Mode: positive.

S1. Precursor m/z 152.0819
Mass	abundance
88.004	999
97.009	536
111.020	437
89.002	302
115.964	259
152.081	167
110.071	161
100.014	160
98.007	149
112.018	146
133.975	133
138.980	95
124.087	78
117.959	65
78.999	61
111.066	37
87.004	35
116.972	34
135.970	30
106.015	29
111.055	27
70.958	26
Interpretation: Ion formula probably C7H10N3O+. This spectrum alone may not be enough to confirm it. Much of the strong signal is not assigned to this ion. RT 10.9 min.

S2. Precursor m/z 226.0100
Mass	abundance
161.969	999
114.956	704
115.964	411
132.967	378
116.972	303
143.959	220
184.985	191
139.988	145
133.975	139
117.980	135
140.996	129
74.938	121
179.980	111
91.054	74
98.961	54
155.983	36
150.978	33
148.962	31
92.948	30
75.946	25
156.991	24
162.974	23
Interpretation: Likely inorganic or metal-containing ion. Confidence 0.80. RT 10.9 min.

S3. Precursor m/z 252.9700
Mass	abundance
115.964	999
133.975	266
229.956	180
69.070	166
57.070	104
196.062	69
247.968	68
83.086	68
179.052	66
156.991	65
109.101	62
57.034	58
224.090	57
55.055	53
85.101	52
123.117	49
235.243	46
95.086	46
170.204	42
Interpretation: Formula: undetermined. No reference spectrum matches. RT 10.9 min.

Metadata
Mass spectrometer: Q Exactive
Sample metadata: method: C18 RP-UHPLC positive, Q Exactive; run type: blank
Data set: cheese cultures - Jan 2018
